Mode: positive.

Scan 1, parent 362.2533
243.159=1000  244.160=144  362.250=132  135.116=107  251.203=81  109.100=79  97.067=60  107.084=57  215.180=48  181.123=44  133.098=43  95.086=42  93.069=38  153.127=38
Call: Formula candidates: C18H36NO6+, score 0.60. Under C18H36NO6+: fragment formulas: 251.203 C16H27O2+, 243.159 C13H23O4+, 215.180 C16H23+, 181.123 C11H17O2+, 135.116 C10H15+, 109.100 C8H13+, 107.084 C8H11+, 95.086 C7H11+. Elutes at 5.0 min.

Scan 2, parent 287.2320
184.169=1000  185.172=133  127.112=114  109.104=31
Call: Likely carboxymethyl-dimethyl-[3-(octanoylamino)propyl]azanium, CCCCCCCC(=O)NCCC[N+](C)(C)CC(=O)[O-] (C15H30N2O3, [M+H]+). (p = 0.82). Elutes at 5.0 min.
Fragment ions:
- 184.169 C11H22NO+
- 127.112 C8H15O+
Structure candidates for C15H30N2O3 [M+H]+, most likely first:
- carboxymethyl-dimethyl-[3-(octanoylamino)propyl]azanium, CCCCCCCC(=O)NCCC[N+](C)(C)CC(=O)[O-]: 82%
- something else: 18%

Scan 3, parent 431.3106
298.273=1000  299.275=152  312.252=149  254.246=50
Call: Tentatively CCCCCCCCCCCCCC(=O)N(CCO)CCN(CC(=O)O)CC(=O)O or a related isomer (C22H42N2O6, [M+H]+). Likely class: Carboxylic acids and derivatives. (p = 0.68). Elutes at 7.1 min.
Fragment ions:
- 312.252 C18H34NO3+
- 298.273 C18H36NO2+
- 254.246 C16H32NO+
Structure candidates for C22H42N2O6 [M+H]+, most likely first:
- CCCCCCCCCCCCCC(=O)N(CCO)CCN(CC(=O)O)CC(=O)O: 68%
- something else: 32%

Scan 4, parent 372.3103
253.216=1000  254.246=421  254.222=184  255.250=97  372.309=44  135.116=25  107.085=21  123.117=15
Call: Tentative composition C21H42NO4+. (p = 0.64). Elutes at 7.2 min.
Fragment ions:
- 372.309 C21H42NO4+ (precursor)
- 254.246 C16H32NO+
- 253.216 C16H29O2+
Structure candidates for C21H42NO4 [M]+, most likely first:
- CCCCCCCCCCCC(CC(=O)OCC[N+](C)(C)C)OC(C)=O (in silico): 11%
- something else: 89%

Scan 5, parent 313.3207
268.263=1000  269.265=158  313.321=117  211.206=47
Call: [M+H]+ of C19H40N2O; probably N-[3-(dimethylamino)propyl]tetradecanamide, CCCCCCCCCCCCCC(=O)NCCCN(C)C or a near isomer. Likely class: Fatty Acyls. (p = 0.81). Elutes at 7.3 min.
Fragment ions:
- 313.321 C19H41N2O+ (precursor)
- 268.263 C17H34NO+ loss of C2H7N
- 211.206 C14H27O+
Structure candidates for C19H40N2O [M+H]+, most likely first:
- N-[3-(dimethylamino)propyl]tetradecanamide, CCCCCCCCCCCCCC(=O)NCCCN(C)C: 81%
- something else: 19%

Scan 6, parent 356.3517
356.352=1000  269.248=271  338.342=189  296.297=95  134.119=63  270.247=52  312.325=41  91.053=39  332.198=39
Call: Tentative composition C22H46NO2+. A better scan would help confirm this. (p = 0.82). Elutes at 8.1 min.
Fragment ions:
- 356.352 C22H46NO2+ (precursor)
- 338.342 C22H44NO+ loss of H2O
- 312.325 C20H42NO+ loss of C2H4O
- 296.297 C19H38NO+ loss of C3H8O
- 269.248 C17H33O2+ loss of C5H13N
- 134.119 C6H16NO2+
- 91.053 C7H7+
Structure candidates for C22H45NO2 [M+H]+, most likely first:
- 6-(hexadecylamino)hexanoic acid, CCCCCCCCCCCCCCCCNCCCCCC(=O)O: 14%
- N-(4-hydroxybutyl)octadecanamide, CCCCCCCCCCCCCCCCCC(=O)NCCCCO: 5%
- something else: 81%

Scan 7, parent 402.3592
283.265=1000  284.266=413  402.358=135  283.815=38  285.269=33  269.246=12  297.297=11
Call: [M]+ of C23H48NO4; probably 2-hexadecanoyloxyethyl-bis(2-hydroxyethyl)-methylazanium, CCCCCCCCCCCCCCCC(=O)OCC[N+](C)(CCO)CCO or a near isomer. (p = 0.70). Elutes at 8.1 min.
Fragment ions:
- 402.358 C23H48NO4+ (precursor)
- 283.265 C18H35O2+
Structure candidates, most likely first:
- 2-hexadecanoyloxyethyl-bis(2-hydroxyethyl)-methylazanium, CCCCCCCCCCCCCCCC(=O)OCC[N+](C)(CCO)CCO as [M]+: 70%
- 2-[2-[2-(methylamino)ethoxy]ethoxy]ethyl hexadecanoate, CCCCCCCCCCCCCCCC(=O)OCCOCCOCCNC as [M+H]+: 3%
- something else: 27%

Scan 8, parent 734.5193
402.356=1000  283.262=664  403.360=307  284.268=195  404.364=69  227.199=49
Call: Formula candidates: C42H72NO9+, score 0.20. Elutes at 8.2 min.

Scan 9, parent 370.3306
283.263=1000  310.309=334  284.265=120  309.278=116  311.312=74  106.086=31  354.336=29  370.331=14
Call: Ion C22H44NO3+, likely [M+H]+ of C22H43NO3; structure open. (p = 0.72). Elutes at 8.3 min.
Fragment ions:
- 370.331 C22H44NO3+ (precursor)
- 310.309 C20H40NO+ loss of C2H4O2
- 309.278 C20H37O2+ loss of C2H7NO
- 283.263 C18H35O2+ loss of C4H9NO
Structure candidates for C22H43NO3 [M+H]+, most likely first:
- 2-(octadecanoylamino)ethyl acetate, CCCCCCCCCCCCCCCCCC(=O)NCCOC(C)=O: 7%
- something else: 93%

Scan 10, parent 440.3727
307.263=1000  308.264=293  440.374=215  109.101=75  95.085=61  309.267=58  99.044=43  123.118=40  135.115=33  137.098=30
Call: Tentative composition C26H50NO4+. (p = 0.57). Elutes at 8.3 min.
Fragment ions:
- 440.374 C26H50NO4+ (precursor)
- 307.263 C20H35O2+
- 123.118 C9H15+
- 109.101 C8H13+
- 99.044 C5H7O2+
- 95.085 C7H11+
Structure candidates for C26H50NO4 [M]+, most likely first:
- CCCCCC=CCC=CCCCCCCCC(=O)OCC[N+](C)(C)CCOCCO (in silico): 17%
- something else: 83%

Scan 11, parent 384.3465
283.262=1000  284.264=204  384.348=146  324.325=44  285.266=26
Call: Tentative composition C23H46NO3+. (p = 0.85). Elutes at 8.5 min.
Fragment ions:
- 384.348 C23H46NO3+ (precursor)
- 324.325 C21H42NO+ loss of C2H4O2
- 283.262 C18H35O2+

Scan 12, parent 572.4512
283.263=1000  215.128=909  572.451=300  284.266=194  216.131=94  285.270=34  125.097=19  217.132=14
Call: Tentative composition C32H62NO7+. (p = 0.67). Elutes at 8.7 min.
Fragment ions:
- 572.451 C32H62NO7+ (precursor)
- 283.263 C18H35O2+
- 215.128 C11H19O4+
Structure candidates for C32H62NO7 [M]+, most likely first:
- CCCCCCCCCCCCCCCC(=O)OCC[N+](C)(CCO)CCOC(=O)CCCCCCCC(=O)O (in silico): 14%
- something else: 86%

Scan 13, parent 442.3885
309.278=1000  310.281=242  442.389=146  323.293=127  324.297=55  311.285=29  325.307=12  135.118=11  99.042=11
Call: Formula candidates: C26H52NO4+, score 0.52. Under C26H52NO4+: fragment formulas: 323.293 C21H39O2+, 309.278 C20H37O2+. Elutes at 8.7 min.

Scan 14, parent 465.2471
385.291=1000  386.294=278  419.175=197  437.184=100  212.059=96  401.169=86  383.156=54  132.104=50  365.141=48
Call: Tentatively CCCCCCCCCCCCOCCOCCOCCOCCOS(=O)(=O)O or a related isomer (C20H42O8S, [M+Na]+). (p = 0.66). Elutes at 8.7 min.
Fragment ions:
- 385.291 C20H42NaO5+ loss of SO3
Structure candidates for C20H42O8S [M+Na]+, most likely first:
- CCCCCCCCCCCCOCCOCCOCCOCCOS(=O)(=O)O: 66%
- something else: 34%

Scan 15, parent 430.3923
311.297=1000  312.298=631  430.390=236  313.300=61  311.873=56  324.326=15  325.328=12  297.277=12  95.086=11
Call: Tentatively bis(2-hydroxyethyl)-methyl-(2-octadecanoyloxyethyl)azanium, CCCCCCCCCCCCCCCCCC(=O)OCC[N+](C)(CCO)CCO or a related isomer (C25H52NO4, [M]+). (p = 0.62). Elutes at 8.8 min.
Fragment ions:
- 430.390 C25H52NO4+ (precursor)
- 311.297 C20H39O2+
Structure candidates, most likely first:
- bis(2-hydroxyethyl)-methyl-(2-octadecanoyloxyethyl)azanium, CCCCCCCCCCCCCCCCCC(=O)OCC[N+](C)(CCO)CCO as [M]+: 62%
- 2-(2-prop-2-enoxyethoxy)ethyl octadecanoate, C=CCOCCOCCOC(=O)CCCCCCCCCCCCCCCCC as [M+NH4]+: 4%
- 2-[2-[2-(methylamino)ethoxy]ethoxy]ethyl octadecanoate, CCCCCCCCCCCCCCCCCC(=O)OCCOCCOCCNC as [M+H]+: 3%
- something else: 31%

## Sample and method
Study organism: Homo sapiens
Instrument: maXis
Sample metadata: health: no asthma; material: child mattress dust
Project: Mattress Dust
Repository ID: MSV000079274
